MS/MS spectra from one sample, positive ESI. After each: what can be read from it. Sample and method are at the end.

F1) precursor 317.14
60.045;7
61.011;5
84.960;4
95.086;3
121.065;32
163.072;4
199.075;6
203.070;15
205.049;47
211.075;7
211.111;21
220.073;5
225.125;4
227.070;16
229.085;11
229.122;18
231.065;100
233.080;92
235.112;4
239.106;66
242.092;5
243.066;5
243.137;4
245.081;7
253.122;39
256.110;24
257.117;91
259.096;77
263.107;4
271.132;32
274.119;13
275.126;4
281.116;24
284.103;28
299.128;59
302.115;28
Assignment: Likely metal adduct ion. Eluted at 3.9 min.

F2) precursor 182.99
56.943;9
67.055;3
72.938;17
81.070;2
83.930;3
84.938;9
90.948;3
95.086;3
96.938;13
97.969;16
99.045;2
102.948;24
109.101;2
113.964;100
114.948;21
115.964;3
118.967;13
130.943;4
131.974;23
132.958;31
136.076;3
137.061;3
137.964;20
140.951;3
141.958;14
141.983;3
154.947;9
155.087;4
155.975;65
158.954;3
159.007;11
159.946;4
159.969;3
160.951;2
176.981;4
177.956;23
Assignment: Likely inorganic or metal-containing ion. Eluted at 4.2 min.

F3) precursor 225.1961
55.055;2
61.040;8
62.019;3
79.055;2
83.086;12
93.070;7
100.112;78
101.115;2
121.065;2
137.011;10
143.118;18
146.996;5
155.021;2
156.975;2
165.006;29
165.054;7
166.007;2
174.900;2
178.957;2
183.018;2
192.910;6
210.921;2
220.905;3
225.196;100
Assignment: By mass alone: 143.118 C7H15N2O+, 100.112 C6H14N+, 93.070 C7H9+, 83.086 C6H11+. Formula: undetermined. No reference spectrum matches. Eluted at 4.0 min.

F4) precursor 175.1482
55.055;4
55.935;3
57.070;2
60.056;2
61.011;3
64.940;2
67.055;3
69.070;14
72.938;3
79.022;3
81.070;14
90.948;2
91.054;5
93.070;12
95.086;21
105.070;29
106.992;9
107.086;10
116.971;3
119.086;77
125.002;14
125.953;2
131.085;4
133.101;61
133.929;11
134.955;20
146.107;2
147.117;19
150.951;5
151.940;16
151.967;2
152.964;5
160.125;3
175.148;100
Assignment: By mass alone: 147.117 C11H15+, 133.101 C10H13+, 119.086 C9H11+, 105.070 C8H9+, 95.086 C7H11+. Formula: undetermined. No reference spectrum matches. Eluted at 4.0 min.

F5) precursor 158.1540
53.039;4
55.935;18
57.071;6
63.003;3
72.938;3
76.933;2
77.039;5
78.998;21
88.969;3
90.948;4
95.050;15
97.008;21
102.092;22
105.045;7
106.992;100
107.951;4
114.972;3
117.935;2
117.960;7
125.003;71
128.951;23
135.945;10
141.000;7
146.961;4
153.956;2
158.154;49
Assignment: By mass alone: 102.092 C5H12NO+, 57.071 C4H9+. Formula: undetermined. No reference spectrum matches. Eluted at 3.9 min.

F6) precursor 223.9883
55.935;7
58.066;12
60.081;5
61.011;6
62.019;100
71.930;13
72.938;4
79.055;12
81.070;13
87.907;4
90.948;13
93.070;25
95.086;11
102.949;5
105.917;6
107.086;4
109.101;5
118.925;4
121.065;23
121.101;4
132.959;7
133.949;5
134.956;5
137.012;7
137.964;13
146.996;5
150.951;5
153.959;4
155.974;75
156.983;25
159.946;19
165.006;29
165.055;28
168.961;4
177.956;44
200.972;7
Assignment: Reads as iron adduct ion (FeC7H8N2O3+). Eluted at 4.1 min.

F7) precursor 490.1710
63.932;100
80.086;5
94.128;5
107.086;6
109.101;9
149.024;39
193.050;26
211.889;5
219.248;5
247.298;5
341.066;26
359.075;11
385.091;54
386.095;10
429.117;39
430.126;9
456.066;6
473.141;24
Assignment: By mass alone: 109.101 C8H13+, 107.086 C8H11+. Formula: undetermined. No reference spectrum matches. Eluted at 4.0 min.

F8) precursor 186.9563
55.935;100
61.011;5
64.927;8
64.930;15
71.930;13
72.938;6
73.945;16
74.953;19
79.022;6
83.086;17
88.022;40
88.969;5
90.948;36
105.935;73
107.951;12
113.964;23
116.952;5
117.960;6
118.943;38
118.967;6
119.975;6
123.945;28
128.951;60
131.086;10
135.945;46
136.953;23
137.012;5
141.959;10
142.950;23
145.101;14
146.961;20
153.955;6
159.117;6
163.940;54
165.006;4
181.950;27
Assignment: Likely inorganic or metal-containing ion. Eluted at 4.0 min.

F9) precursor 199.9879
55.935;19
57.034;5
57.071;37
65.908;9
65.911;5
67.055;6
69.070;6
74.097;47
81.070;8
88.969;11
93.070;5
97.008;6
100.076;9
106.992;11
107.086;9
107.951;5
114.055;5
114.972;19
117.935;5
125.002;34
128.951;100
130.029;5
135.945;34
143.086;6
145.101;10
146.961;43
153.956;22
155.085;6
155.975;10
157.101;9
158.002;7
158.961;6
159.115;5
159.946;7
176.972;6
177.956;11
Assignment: Reads as iron adduct ion (FeC5H8N2O3+). Eluted at 4.1 min.

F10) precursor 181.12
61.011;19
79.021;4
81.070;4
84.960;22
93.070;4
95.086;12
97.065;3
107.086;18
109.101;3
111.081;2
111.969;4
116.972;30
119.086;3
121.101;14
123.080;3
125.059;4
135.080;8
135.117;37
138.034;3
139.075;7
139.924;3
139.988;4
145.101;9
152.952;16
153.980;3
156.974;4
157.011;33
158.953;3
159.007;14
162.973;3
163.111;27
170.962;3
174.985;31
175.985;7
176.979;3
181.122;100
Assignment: By mass alone: 123.080 C8H11O+, 111.081 C7H11O+, 109.101 C8H13+, 107.086 C8H11+. Formula: undetermined. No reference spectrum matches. Eluted at 4.0 min.

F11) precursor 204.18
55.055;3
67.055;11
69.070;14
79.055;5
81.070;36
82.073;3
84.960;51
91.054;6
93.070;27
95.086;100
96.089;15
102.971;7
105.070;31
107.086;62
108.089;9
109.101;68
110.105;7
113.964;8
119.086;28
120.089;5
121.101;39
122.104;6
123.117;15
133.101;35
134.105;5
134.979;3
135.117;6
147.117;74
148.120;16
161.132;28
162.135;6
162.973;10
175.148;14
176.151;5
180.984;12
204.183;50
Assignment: Formula: undetermined. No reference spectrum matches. Eluted at 4.1 min.

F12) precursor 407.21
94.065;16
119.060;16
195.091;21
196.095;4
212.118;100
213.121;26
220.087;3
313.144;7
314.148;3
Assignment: By mass alone: 119.060 C7H7N2+, 94.065 C6H8N+. Formula: undetermined. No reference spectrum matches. Eluted at 4.1 min.

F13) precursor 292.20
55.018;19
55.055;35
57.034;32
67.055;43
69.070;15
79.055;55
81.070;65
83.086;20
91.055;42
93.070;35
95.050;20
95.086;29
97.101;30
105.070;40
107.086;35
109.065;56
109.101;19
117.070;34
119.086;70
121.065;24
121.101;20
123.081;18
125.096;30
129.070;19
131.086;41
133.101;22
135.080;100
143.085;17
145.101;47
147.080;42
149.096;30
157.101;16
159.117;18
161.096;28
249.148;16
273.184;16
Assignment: Tentative composition C18H27O3+. What was isolated is the M+1 isotope of that ion. Eluted at 4.0 min.

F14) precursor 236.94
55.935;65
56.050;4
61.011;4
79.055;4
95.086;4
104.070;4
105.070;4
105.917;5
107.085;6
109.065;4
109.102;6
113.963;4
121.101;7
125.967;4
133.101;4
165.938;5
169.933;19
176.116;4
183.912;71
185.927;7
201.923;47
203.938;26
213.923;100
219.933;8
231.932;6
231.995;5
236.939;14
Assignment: Likely inorganic or metal-containing ion. Eluted at 4.1 min.

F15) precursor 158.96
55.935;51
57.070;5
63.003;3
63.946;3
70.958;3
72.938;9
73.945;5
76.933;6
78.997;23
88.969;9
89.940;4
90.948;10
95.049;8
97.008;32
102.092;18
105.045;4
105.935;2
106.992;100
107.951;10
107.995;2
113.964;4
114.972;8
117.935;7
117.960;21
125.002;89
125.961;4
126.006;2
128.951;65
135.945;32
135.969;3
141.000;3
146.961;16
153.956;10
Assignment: Reads as calcium adduct ion (CaC4H2NO2Na+). Eluted at 4.0 min.

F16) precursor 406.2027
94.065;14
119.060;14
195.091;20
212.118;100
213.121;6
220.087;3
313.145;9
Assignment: By mass alone: 119.060 C7H7N2+, 94.065 C6H8N+. Formula: undetermined. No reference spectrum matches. Eluted at 4.1 min.

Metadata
Source: Euphorbiaceae
Mass spectrometer: Q-Exactive Plus
Preparation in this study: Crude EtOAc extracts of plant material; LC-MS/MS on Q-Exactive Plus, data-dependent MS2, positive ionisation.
Extract: ethyl acetate
Material: plant crude extract
Method: Q-Exactive Plus, ddMS2, positive mode
Setting: New Caledonia
Data set: New Caledonian Euphorbiaceae part2
